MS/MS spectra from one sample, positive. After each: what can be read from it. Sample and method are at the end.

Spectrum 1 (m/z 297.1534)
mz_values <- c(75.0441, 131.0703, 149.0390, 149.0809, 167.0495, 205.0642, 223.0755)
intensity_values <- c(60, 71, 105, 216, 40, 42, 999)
Tentative composition C12H25O8+. A better scan would help confirm this. Some main peaks are unassigned, so the spectrum may be mixed. Observed at 91 s.

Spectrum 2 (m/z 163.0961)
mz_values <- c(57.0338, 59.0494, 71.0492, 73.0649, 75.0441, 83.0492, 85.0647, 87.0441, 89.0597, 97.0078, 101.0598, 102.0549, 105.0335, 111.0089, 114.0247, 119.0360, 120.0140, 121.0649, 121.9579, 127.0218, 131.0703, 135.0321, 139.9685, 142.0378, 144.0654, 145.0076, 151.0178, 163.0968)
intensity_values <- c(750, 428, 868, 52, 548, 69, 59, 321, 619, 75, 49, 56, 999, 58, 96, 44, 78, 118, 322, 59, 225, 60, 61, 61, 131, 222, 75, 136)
annotation <- c("C3H5O+", "C3H7O+", "C4H7O+", "C4H9O+", "C3H7O2+", "C5H7O+", "C5H9O+", "C4H7O2+", "C4H9O2+", NA, "C5H9O2+", NA, NA, NA, NA, NA, NA, NA, NA, NA, "C6H11O3+", NA, NA, NA, NA, NA, NA, "C7H15O4+ precursor")
C7H15O4+; most likely C7H14O4 as [M+H]+. No structure assigned. Observed at 91 s.

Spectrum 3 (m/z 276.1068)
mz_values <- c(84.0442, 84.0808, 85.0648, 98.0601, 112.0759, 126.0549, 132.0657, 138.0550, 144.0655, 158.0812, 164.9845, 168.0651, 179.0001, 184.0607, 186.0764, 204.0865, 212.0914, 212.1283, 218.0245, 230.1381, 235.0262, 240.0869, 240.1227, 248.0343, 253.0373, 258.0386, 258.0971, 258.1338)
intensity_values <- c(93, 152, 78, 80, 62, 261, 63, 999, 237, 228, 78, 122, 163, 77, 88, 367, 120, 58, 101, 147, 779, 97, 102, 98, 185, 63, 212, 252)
annotation <- c("C4H6NO+", "C5H10N+", "C5H9O+", "C5H8NO+", "C6H10NO+", "C6H8NO2+", "C5H10NO3+", "C7H8NO2+", "C6H10NO3+", "C7H12NO3+", NA, "C8H10NO3+", NA, "C8H10NO4+", "C8H12NO4+", "C8H14NO5+", "C10H14NO4+", NA, NA, NA, NA, "C11H14NO5+", NA, NA, NA, NA, "C11H16NO6+", NA)
Tentative composition C11H18NO7+. Observed at 91 s.
Possible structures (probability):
- N-Acetylmuramic Acid, CC(=O)NC1C(O)OC(CO)C(O)C1OC(C)C(=O)O as [M+H-H2O]+: 0.37
- C=CC(=O)N(C(C)=O)C1C(O)OC(CO)C(O)C1O as [M+H]+: 0.09
- something else: 0.54

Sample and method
Source: Gorilla gorilla
Instrument: Q Exactive
Method: LC-MS/MS, Q Exactive, DDA
Material: feces
Extract: 50% methanol
Data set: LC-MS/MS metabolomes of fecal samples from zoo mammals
